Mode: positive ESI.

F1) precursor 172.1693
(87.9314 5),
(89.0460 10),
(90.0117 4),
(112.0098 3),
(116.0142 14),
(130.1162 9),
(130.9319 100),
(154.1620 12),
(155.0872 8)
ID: Tentative composition C10H22NO+. This scan alone may not settle the call. Much of the strong signal is not assigned to this ion. The spectrum may be mixed. Eluted at 3428 s. CE 35.

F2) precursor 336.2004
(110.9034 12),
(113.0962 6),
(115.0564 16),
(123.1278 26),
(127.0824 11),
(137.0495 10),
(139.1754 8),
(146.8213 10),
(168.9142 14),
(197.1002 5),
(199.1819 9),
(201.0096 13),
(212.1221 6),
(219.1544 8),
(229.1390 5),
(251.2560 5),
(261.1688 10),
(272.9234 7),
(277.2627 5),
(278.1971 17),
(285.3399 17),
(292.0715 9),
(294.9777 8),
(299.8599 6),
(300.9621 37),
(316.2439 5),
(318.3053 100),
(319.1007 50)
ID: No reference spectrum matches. Formula: undetermined. Losses from the precursor: C2H5NO2 to 261.1688. Eluted at 3413 s. CE 35.

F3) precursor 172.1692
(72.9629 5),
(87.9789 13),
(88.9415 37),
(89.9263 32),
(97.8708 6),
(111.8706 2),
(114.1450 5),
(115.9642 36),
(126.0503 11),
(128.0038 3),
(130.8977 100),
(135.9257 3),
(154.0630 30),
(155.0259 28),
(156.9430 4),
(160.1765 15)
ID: Tentative composition C10H22NO+. This scan alone may not settle the call. Much of the strong signal is not assigned to this ion. Eluted at 3482 s. CE 35.

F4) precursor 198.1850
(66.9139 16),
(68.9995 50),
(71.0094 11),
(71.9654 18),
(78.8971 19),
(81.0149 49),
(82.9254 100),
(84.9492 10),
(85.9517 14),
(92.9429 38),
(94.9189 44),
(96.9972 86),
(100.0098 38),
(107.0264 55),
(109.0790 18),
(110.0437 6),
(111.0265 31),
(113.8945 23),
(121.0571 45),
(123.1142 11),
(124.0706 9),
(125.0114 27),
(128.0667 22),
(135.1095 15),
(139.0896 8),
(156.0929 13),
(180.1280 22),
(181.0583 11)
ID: Tentative composition C12H24NO+. Much of the strong signal is not assigned to this ion. Eluted at 3493 s. CE 35.

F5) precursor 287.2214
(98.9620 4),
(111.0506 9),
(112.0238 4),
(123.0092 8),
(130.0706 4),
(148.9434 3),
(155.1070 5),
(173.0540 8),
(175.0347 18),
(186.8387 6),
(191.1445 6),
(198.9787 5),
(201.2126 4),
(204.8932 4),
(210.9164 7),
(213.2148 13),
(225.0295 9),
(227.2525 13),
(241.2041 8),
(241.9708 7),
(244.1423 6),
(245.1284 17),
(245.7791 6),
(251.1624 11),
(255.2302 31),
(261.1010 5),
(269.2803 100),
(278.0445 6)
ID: Tentative composition C16H31O4+. Much of the strong signal is not assigned to this ion. Eluted at 3471 s. CE 35.

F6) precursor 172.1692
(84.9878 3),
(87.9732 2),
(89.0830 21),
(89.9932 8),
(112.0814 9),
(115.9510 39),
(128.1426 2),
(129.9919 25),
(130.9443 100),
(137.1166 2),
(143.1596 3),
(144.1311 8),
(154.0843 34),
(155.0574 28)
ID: Tentative composition C10H22NO+. This scan alone may not settle the call. Much of the strong signal is not assigned to this ion. Eluted at 3453 s. CE 35.

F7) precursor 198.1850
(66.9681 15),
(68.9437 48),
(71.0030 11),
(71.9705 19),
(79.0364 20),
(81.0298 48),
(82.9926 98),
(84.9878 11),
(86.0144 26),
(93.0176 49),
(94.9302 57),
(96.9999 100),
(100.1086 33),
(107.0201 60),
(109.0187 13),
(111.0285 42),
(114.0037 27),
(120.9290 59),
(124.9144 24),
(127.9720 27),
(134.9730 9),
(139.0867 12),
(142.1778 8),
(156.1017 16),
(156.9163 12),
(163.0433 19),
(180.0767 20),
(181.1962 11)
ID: Tentative composition C12H24NO+. Much of the strong signal is not assigned to this ion. Eluted at 3443 s. CE 35.

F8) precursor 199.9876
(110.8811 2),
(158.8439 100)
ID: Likely inorganic or metal-containing ion. (p = 0.65). Eluted at 3434 s. CE 35.

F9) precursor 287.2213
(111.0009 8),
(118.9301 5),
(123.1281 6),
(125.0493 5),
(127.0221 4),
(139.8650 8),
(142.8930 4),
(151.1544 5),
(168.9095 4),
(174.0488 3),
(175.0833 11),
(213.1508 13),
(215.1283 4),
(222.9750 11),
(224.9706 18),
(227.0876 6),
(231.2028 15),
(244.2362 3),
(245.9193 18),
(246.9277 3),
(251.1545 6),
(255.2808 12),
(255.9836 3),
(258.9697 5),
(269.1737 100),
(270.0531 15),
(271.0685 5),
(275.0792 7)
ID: Tentative composition C16H31O4+. Much of the strong signal is not assigned to this ion. Eluted at 3443 s. CE 35.

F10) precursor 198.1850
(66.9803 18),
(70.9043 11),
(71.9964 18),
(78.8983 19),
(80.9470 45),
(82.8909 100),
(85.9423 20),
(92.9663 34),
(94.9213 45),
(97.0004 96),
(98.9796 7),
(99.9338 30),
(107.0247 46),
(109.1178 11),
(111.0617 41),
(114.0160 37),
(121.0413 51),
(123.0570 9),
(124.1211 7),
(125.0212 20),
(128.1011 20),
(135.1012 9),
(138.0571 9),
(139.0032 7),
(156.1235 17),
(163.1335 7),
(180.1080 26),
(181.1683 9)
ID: Tentative composition C12H24NO+. Much of the strong signal is not assigned to this ion. Eluted at 3495 s. CE 35.

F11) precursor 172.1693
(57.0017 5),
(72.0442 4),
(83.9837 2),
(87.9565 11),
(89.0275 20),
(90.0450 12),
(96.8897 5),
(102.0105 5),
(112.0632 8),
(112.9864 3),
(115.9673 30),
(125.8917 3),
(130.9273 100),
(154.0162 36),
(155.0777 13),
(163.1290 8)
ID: Tentative composition C10H22NO+. This scan alone may not settle the call. Much of the strong signal is not assigned to this ion. Eluted at 3455 s. CE 35.

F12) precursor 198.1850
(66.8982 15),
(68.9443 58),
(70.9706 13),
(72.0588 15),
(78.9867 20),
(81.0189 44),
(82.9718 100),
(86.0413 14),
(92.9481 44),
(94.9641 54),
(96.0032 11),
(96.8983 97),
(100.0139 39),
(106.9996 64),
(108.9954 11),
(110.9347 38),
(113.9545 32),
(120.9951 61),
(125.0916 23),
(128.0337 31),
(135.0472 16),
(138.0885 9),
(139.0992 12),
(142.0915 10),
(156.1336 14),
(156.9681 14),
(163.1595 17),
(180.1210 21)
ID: Tentative composition C12H24NO+. Much of the strong signal is not assigned to this ion. Eluted at 3418 s. CE 35.

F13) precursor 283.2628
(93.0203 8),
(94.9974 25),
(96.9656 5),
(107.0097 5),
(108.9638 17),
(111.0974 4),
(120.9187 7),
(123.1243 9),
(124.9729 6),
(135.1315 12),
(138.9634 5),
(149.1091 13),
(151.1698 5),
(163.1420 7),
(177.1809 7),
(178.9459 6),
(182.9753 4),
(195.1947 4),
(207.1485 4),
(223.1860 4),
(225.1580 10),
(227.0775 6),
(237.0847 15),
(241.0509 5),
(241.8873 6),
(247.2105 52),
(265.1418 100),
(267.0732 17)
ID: Tentative composition C18H35O2+. Much of the strong signal is not assigned to this ion. Eluted at 3404 s. CE 35.

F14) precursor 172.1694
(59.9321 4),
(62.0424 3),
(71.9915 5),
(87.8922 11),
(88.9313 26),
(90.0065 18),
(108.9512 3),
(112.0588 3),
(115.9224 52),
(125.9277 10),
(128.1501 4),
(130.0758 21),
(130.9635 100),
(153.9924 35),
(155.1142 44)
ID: Tentative composition C10H22NO+. Much of the strong signal is not assigned to this ion. Eluted at 3478 s. CE 35.

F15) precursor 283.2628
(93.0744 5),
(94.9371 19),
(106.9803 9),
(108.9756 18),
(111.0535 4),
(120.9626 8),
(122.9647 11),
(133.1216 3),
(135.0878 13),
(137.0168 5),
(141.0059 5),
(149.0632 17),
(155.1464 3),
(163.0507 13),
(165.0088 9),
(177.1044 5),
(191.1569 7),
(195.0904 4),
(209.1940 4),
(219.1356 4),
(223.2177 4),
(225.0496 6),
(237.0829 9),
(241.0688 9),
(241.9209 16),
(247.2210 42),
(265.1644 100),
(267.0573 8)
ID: Tentative composition C18H35O2+. Much of the strong signal is not assigned to this ion. The spectrum may be mixed. Eluted at 3461 s. CE 35.

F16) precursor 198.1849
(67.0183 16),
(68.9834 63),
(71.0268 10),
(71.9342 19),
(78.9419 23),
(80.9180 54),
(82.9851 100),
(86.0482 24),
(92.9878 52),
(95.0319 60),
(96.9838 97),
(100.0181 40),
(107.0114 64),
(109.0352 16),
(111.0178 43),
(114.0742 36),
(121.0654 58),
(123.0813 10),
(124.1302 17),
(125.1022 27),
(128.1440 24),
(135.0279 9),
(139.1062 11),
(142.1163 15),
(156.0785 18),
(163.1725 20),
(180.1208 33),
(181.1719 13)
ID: Tentative composition C12H24NO+. Much of the strong signal is not assigned to this ion. Eluted at 3445 s. CE 35.

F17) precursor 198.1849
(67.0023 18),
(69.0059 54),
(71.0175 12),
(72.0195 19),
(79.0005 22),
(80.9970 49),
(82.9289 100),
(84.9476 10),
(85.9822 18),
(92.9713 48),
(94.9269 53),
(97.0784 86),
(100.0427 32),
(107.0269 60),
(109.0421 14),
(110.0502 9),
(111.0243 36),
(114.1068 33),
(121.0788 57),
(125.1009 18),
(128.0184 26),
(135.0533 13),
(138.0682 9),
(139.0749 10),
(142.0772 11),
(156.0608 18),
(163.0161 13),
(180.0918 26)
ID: Tentative composition C12H24NO+. Much of the strong signal is not assigned to this ion. Eluted at 3473 s. CE 35.

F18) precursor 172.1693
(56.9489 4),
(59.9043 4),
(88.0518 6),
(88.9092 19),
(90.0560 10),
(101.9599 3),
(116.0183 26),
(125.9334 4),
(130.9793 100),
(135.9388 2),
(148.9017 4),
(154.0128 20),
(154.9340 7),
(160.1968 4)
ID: Tentative composition C10H22NO+. Much of the strong signal is not assigned to this ion. Eluted at 3425 s. CE 35.

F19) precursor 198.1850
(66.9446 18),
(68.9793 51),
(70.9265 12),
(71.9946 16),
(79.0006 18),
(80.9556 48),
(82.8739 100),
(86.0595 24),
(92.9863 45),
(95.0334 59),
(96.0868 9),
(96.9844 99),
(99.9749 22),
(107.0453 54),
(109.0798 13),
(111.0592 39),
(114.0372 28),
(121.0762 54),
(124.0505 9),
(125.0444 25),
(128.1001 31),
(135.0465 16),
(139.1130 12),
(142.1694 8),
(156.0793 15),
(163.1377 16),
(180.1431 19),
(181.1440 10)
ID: Tentative composition C12H24NO+. This scan alone may not settle the call. Much of the strong signal is not assigned to this ion. Eluted at 3421 s. CE 35.

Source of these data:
Instrument: LTQ-FT (Thermo Fisher Scientific)
This injection: blank injection
Dataset: LC-MS analysis of parsley
Repository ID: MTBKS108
